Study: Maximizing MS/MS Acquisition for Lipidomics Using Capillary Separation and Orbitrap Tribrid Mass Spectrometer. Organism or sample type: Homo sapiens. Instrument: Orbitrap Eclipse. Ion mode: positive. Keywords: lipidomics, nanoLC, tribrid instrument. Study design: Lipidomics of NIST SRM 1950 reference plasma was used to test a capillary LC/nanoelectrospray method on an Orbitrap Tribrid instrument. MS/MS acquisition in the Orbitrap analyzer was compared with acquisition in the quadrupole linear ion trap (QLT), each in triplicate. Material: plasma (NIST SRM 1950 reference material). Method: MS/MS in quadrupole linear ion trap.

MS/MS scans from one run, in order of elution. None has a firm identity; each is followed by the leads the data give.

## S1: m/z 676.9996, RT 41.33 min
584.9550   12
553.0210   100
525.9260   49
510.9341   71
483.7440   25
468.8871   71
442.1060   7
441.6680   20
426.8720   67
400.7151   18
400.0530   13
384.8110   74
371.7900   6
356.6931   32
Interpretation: Reads as inorganic or metal-containing ion. Confidence 0.65.

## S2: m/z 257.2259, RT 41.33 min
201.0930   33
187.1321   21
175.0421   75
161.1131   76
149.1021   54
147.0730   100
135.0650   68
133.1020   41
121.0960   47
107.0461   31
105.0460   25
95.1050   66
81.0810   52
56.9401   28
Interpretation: Tentative composition C19H29+. A better scan would help confirm this. Much of the strong signal is not assigned to this ion.

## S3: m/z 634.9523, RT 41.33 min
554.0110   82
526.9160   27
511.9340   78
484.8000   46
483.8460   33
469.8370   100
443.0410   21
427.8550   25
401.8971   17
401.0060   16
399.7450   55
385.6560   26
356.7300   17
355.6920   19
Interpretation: Reads as inorganic or metal-containing ion. Confidence 0.65.

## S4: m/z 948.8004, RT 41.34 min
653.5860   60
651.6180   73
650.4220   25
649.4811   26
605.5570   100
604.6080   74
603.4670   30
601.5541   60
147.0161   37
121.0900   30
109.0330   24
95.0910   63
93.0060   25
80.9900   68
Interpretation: Tentative composition C61H106NO6+.

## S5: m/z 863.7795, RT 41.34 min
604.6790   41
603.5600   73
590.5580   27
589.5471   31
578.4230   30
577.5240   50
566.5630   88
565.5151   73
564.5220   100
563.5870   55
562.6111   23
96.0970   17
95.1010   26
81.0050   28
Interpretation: Tentative composition C53H103N2O6+. This ion alone may not settle the call.

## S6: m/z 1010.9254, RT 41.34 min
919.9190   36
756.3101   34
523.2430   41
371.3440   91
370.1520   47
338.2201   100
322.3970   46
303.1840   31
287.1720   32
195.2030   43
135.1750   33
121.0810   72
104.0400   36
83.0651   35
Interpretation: No annotation.

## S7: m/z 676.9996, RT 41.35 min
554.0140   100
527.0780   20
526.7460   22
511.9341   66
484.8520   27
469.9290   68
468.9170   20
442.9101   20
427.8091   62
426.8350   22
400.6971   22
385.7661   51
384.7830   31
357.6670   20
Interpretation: Reads as inorganic or metal-containing ion. Confidence 0.65.

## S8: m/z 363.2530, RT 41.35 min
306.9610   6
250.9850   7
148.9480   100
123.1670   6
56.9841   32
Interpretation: Tentative composition C22H35O4+. Much of the strong signal is not assigned to this ion.
